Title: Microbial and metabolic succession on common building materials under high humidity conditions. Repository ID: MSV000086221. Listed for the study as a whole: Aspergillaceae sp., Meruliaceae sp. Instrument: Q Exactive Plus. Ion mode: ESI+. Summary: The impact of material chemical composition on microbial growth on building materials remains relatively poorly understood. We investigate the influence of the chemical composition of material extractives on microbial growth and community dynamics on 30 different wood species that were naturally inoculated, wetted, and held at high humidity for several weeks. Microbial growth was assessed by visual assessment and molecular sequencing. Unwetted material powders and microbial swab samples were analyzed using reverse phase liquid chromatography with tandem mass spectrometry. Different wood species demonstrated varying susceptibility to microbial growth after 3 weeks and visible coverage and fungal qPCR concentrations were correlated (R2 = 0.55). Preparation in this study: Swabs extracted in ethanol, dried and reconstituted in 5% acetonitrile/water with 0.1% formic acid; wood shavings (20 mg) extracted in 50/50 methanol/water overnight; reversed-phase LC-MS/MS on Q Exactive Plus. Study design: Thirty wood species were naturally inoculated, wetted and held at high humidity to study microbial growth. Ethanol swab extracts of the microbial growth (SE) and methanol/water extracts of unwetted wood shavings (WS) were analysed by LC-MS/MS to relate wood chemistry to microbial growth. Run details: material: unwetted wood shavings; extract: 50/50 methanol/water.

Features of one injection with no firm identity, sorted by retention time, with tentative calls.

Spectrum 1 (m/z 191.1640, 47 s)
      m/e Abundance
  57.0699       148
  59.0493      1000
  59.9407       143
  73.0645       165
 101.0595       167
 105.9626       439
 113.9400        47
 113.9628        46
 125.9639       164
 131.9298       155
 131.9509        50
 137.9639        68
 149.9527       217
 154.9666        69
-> Ion C10H23O3+, likely [M+H]+ of C10H22O3; structure open. Class: Organooxygen compounds.
Chance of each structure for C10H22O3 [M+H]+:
18% 1-(1-butoxypropan-2-yloxy)propan-2-ol, CCCCOCC(C)OCC(C)O
5% 2-(2-butoxypropoxy)propan-1-ol, CCCCOC(C)COC(C)CO
77% none of these
Fragment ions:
57.0699 C4H9+
59.0493 C3H7O+
73.0645 C4H9O+
101.0595 C5H9O2+ (C5H14O lost)

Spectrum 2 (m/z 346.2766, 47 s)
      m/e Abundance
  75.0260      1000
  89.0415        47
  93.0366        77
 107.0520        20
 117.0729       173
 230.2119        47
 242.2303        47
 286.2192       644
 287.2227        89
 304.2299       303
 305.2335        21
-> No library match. Candidate ion formulas, none certain: C19H40NO2S+ 0.38. Neutral losses: C3H6 to 304.2299.

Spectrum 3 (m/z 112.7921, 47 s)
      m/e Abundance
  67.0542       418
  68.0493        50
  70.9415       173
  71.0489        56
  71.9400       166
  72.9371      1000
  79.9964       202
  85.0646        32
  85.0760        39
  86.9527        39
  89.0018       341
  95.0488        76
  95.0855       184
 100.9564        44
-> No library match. No confident formula.

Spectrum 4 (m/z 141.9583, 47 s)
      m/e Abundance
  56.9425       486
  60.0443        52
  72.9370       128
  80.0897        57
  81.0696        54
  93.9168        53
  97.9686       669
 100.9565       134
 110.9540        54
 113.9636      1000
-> Reads as inorganic or metal-containing ion.

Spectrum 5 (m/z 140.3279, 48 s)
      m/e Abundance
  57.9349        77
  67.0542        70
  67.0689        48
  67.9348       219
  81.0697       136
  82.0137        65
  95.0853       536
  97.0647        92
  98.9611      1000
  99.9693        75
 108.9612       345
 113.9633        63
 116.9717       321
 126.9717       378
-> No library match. No confident formula.

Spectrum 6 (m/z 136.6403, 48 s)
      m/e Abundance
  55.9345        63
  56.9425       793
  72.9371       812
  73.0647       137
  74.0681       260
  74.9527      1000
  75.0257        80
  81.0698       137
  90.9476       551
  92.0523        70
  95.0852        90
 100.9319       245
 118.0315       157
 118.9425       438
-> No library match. No confident formula.

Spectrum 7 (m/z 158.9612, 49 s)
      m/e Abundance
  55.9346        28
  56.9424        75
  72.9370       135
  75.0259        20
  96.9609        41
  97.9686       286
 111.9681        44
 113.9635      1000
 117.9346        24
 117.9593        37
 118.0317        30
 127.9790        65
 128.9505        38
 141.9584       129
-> Reads as inorganic or metal-containing ion.

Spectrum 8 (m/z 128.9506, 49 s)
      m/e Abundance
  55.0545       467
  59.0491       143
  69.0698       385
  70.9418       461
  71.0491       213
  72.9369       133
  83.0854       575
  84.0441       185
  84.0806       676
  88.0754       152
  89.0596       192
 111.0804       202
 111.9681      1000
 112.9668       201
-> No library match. No confident formula.

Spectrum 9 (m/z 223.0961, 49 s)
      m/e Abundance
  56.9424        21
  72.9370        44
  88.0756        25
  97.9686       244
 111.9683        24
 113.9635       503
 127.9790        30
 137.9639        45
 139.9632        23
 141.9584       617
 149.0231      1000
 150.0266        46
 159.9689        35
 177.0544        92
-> [M+H]+ of C12H14O4; probably Diethyl phthalate, CCOC(=O)c1ccccc1C(=O)OCC or a near isomer. Some main peaks are unassigned, so the spectrum may be mixed.

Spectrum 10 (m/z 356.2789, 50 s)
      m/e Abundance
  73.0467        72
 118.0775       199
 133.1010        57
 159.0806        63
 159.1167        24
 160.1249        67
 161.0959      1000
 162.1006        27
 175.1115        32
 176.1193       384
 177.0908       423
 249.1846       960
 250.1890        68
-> Tentatively 1,4-bis(2-tert-butylperoxypropan-2-yl)benzene, CC(C)(C)OOC(C)(C)c1ccc(C(C)(C)OOC(C)(C)C)cc1 (C20H34O4, [M+NH4]+).
Chance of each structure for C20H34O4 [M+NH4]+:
57% 1,4-bis(2-tert-butylperoxypropan-2-yl)benzene, CC(C)(C)OOC(C)(C)c1ccc(C(C)(C)OOC(C)(C)C)cc1
43% none of these
Fragment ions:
118.0775 C9H10+•
133.1010 C10H13+
159.0806 C11H11O+
161.0959 C11H13O+
176.1193 C12H16O+•
177.0908 C11H13O2+

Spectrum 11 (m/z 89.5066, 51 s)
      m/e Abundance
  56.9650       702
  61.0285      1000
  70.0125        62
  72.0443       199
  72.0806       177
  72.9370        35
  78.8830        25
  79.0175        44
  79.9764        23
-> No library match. No confident formula.

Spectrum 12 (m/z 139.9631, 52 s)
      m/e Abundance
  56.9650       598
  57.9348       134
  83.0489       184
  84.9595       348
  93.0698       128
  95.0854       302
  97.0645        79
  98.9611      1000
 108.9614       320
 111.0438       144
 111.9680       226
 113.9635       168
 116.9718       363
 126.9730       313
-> Reads as inorganic or metal-containing ion.

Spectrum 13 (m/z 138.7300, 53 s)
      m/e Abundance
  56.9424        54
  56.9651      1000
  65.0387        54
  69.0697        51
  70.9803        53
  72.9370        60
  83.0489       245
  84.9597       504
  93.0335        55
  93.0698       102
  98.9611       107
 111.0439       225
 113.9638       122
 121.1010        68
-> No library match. No confident formula.

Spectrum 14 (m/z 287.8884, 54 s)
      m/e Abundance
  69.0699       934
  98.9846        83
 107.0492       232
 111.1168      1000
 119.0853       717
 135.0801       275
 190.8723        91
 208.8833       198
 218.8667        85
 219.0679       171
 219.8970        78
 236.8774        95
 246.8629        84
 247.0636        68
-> Reads as inorganic or metal-containing ion. A better scan would help confirm this.

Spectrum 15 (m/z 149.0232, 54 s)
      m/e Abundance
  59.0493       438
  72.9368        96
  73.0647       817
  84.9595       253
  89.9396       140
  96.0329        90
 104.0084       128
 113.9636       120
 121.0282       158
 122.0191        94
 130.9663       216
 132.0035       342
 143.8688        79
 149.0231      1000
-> Tentative composition C8H5O3+. A better scan would help confirm this. Some main peaks are unassigned, so the spectrum may be mixed.

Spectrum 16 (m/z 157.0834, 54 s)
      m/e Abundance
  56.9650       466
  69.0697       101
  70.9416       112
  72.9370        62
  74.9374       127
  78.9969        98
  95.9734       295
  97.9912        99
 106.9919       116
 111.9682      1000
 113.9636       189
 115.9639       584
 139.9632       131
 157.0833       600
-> Tentative composition C6H14NaO3+. This ion alone may not settle the call. Some main peaks are unassigned, so the spectrum may be mixed.

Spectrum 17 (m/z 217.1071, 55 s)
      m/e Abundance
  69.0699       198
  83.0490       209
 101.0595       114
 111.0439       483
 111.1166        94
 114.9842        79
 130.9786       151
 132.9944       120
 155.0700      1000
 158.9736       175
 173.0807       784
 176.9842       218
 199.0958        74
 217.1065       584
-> [M+H]+ of C10H16O5; a weak lead is Lactone G (AA-DEG), O=C1CCCCC(=O)OCCOCCO1 or something close to it.
Chance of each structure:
32% Lactone G (AA-DEG), O=C1CCCCC(=O)OCCOCCO1 as [M+H]+
7% bis(2-hydroxyethyl) hexanedioate, O=C(CCCCC(=O)OCCO)OCCO as [M+H-H2O]+
6% 6-[2-(2-hydroxyethoxy)ethoxy]-6-oxohexanoic acid, O=C(O)CCCCC(=O)OCCOCCO as [M+H-H2O]+
55% none of these
Fragment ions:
69.0699 C5H9+
83.0490 C5H7O+
101.0595 C5H9O2+
111.0439 C6H7O2+
111.1166 C8H15+
155.0700 C8H11O3+ (C2H6O2 lost)
173.0807 C8H13O4+ (C2H4O lost)
199.0958 C10H15O4+ (H2O lost)
217.1065 C10H17O5+ (precursor)

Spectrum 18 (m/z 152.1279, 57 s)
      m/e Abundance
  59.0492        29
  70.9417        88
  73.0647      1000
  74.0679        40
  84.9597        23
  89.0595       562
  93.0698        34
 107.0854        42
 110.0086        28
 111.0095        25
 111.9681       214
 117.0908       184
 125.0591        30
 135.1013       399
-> [M+NH4]+ of C6H14O3; a weak lead is 2-(2-Ethoxyethoxy)ethanol, CCOCCOCCO or something close to it. Class: Organooxygen compounds.
Chance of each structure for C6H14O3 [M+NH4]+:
39% 2-(2-Ethoxyethoxy)ethanol, CCOCCOCCO
61% none of these
Fragment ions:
73.0647 C4H9O+ (C2H9NO2 lost)
89.0595 C4H9O2+ (C2H9NO lost)
117.0908 C6H13O2+ (H2O + NH3 lost)
135.1013 C6H15O3+ (NH3 lost)

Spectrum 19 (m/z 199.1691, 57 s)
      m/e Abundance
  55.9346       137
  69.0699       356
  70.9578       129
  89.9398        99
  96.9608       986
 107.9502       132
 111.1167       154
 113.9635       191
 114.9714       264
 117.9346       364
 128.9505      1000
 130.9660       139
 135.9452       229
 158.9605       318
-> Tentative composition C12H23O2+. Some main peaks are unassigned, so the spectrum may be mixed.

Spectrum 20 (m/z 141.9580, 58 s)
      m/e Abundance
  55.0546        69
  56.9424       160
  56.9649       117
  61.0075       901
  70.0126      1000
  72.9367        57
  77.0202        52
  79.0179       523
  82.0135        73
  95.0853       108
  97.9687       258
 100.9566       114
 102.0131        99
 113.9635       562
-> Likely iron adduct ion: FeC3H4NO2+. A better scan would help confirm this.

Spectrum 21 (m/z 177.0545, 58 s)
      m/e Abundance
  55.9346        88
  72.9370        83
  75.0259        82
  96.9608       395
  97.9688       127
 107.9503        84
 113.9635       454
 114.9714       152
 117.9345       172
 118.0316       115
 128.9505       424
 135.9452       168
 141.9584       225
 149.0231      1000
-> Tentatively Monoethyl phthalate, CCOC(=O)c1ccccc1C(=O)O (C10H10O4, [M+H-H2O]+). Some main peaks are unassigned, so the spectrum may be mixed.

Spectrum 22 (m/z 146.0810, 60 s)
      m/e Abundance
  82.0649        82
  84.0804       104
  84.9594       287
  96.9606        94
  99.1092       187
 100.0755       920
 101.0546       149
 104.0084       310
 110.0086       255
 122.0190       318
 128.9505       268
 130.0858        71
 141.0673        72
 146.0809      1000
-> Composition C6H12NO3+; not identified further.

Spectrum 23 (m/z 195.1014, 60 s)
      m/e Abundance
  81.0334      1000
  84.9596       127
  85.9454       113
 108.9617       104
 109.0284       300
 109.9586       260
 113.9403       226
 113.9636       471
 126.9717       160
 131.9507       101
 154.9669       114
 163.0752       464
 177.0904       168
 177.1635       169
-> Ion C11H15O3+, likely [M+H]+ of C11H14O3; structure open.
Fragment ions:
81.0334 C5H5O+
109.0284 C6H5O2+ (C5H10O lost)
163.0752 C10H11O2+ (CH4O lost)
177.0904 C11H13O2+ (H2O lost)

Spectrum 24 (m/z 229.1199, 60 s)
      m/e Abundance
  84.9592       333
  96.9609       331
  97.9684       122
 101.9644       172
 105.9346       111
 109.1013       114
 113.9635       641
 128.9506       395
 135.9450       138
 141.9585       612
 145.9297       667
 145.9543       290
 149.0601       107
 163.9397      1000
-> Tentative composition C10H22KO3+. This ion alone may not settle the call. Some main peaks are unassigned, so the spectrum may be mixed.

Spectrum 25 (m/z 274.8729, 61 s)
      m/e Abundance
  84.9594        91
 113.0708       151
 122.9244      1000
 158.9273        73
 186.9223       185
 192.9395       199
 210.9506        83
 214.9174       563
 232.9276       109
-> Reads as inorganic or metal-containing ion.

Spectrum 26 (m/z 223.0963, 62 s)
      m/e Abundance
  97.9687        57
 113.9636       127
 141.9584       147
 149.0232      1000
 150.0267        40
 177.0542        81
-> [M+H]+ of C12H14O4; probably Diethyl phthalate, CCOC(=O)c1ccccc1C(=O)OCC or a near isomer. Class: Benzene and substituted derivatives.
Chance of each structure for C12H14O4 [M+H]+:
48% Diethyl phthalate, CCOC(=O)c1ccccc1C(=O)OCC
52% none of these
Fragment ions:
149.0232 C8H5O3+ (C4H10O lost)
177.0542 C10H9O3+ (C2H6O lost)

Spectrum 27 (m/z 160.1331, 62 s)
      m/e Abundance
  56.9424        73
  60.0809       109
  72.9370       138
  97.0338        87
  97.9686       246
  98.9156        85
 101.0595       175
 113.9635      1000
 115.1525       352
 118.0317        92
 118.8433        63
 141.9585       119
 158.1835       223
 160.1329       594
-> Tentative composition C8H18NO2+. Some main peaks are unassigned, so the spectrum may be mixed.

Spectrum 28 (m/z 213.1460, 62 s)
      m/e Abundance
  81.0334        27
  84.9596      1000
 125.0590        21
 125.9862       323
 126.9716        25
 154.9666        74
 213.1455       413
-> Tentative composition C10H22NaO3+. This ion alone may not settle the call. Some main peaks are unassigned, so the spectrum may be mixed.

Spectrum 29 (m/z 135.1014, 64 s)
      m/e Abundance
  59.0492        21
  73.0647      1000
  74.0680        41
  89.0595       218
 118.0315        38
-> Likely 2-(2-Ethoxyethoxy)ethanol, CCOCCOCCO (C6H14O3, [M+H]+). Class: Organooxygen compounds.
Chance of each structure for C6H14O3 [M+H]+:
80% 2-(2-Ethoxyethoxy)ethanol, CCOCCOCCO
20% none of these
Fragment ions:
73.0647 C4H9O+ from *CCOCC
89.0595 C4H9O2+ (C2H6O lost)
